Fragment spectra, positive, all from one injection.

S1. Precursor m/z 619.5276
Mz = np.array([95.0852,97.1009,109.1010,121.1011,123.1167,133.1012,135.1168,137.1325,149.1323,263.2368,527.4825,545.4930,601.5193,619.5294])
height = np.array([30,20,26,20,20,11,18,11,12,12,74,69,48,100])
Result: Ion formula probably C39H71O5+. Retention time: 1347 s.
Assigned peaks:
- 619.5294 C39H71O5+ (precursor)
- 601.5193 C39H69O4+ (loss of H2O)
- 545.4930 C36H65O3+ (loss of C3H6O2)
- 527.4825 C36H63O2+ (loss of C3H8O3)
- 263.2368 C18H31O+
- 149.1323 C11H17+
- 137.1325 C10H17+
- 135.1168 C10H15+
- 133.1012 C10H13+
- 123.1167 C9H15+
- 121.1011 C9H13+
- 109.1010 C8H13+
- 97.1009 C7H13+
- 95.0852 C7H11+

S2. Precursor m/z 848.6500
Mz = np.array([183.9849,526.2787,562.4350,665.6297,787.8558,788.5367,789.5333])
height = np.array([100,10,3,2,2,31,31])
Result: Ion formula probably C50H91NO7P+. This scan alone may not settle the call. Some main peaks are unassigned, so the spectrum may be mixed. Retention time: 1362 s.

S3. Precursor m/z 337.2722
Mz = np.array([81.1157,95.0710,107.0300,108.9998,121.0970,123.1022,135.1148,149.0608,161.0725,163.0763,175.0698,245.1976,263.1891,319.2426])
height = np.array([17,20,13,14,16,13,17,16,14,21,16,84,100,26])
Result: Ion formula C21H37O3+; adduct and structure open. This scan alone may not settle the call. Some main peaks are unassigned, so the spectrum may be mixed. Retention time: 1348 s.

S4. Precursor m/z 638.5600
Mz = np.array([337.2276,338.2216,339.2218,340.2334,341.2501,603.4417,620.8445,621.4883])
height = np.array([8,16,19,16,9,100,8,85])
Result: Reads as inorganic or metal-containing ion. This scan alone may not settle the call. Retention time: 1348 s.

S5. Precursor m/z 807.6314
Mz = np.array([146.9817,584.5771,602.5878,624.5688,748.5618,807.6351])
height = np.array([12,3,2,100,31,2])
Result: Tentatively the lipid SM 40:2;O2 (C45H89N2O6P, [M+Na]+). Retention time: 1335 s.
Assigned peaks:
- 807.6351 C45H89N2NaO6P+ (precursor)
- 748.5618 C42H80NNaO6P+ (loss of C3H9N)
- 146.9817 C2H5NaO4P+

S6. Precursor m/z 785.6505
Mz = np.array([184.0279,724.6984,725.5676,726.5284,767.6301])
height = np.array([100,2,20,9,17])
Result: C45H90N2O6P+; most likely C45H89N2O6P as [M+H]+. No structure assigned. Retention time: 1354 s.
Assigned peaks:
- 725.5676 C42H80NO6P+•
- 184.0279 C8H9O3P+•

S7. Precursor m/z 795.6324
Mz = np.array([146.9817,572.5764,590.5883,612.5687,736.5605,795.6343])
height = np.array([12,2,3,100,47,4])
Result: C44H89N2NaO6P+; most likely C44H89N2O6P as [M+Na]+. No structure assigned. Likely class: Sphingolipids. Retention time: 1363 s.
Assigned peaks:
- 795.6343 C44H89N2NaO6P+ (precursor)
- 736.5605 C41H80NNaO6P+ (loss of C3H9N)
- 146.9817 C2H5NaO4P+

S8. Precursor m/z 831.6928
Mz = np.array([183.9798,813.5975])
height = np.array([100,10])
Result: Ion formula probably C47H96N2O7P+. This scan alone may not settle the call. Retention time: 1353 s.

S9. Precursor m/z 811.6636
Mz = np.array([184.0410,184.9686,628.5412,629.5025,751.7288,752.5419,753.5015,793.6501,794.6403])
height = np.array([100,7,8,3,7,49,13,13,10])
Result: Tentatively the lipid SM 40:0;O2 (C45H93N2O6P, [M+Na]+). This scan alone may not settle the call. Retention time: 1326 s.
Assigned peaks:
- 794.6403 C45H90NNaO6P+ (loss of NH3)

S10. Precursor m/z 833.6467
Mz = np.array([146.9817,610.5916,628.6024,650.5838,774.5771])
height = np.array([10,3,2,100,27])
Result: Likely the lipid SM 42:3;O2 (C47H91N2O6P, [M+Na]+). Retention time: 1331 s.
Assigned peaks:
- 774.5771 C44H82NNaO6P+ (loss of C3H9N)
- 146.9817 C2H5NaO4P+

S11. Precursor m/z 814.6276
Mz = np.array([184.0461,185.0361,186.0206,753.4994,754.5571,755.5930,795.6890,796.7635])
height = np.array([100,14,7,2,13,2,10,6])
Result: Ion formula probably C46H89NO8P+. This scan alone may not settle the call. Retention time: 1327 s.

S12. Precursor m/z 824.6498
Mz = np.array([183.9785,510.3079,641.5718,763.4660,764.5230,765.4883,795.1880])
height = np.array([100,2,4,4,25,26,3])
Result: Ion formula probably C48H91NO7P+. This scan alone may not settle the call. Retention time: 1356 s.

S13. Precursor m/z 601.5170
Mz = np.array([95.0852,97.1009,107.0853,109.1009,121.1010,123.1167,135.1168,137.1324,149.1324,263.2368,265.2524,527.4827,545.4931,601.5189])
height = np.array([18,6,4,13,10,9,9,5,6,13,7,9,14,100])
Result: Ion formula probably C39H69O4+. Retention time: 1343 s.
Assigned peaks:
- 601.5189 C39H69O4+ (precursor)
- 545.4931 C36H65O3+ (loss of C3H4O)
- 527.4827 C36H63O2+ (loss of C3H6O2)
- 265.2524 C18H33O+
- 263.2368 C18H31O+
- 149.1324 C11H17+
- 137.1324 C10H17+
- 135.1168 C10H15+
- 123.1167 C9H15+
- 121.1010 C9H13+
- 109.1009 C8H13+
- 107.0853 C8H11+
- 97.1009 C7H13+
- 95.0852 C7H11+

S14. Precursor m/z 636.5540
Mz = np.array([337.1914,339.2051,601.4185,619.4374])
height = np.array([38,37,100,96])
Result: Ion formula probably C39H74NO5+. This scan alone may not settle the call. Some main peaks are unassigned, so the spectrum may be mixed. Retention time: 1343 s.

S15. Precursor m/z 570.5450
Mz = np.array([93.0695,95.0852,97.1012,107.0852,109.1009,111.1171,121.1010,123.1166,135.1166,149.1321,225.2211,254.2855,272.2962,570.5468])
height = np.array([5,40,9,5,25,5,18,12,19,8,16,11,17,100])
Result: Ion formula probably C35H72NO4+. This scan alone may not settle the call. Retention time: 1362 s.
Assigned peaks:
- 570.5468 C35H72NO4+ (precursor)
- 225.2211 C15H29O+
- 149.1321 C11H17+
- 135.1166 C10H15+
- 123.1166 C9H15+
- 121.1010 C9H13+
- 111.1171 C8H15+
- 109.1009 C8H13+
- 107.0852 C8H11+
- 97.1012 C7H13+
- 95.0852 C7H11+
- 93.0695 C7H9+

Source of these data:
Sample origin: Homo sapiens
Instrument: LTQ Velos ETD
Study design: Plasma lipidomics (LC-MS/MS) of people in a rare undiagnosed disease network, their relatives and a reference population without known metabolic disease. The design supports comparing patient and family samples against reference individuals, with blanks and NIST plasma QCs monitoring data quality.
This injection: clinical group: undiagnosed disease network participant (proband or relative); method: LC-MS/MS lipidomics positive mode; material: blood plasma
Title: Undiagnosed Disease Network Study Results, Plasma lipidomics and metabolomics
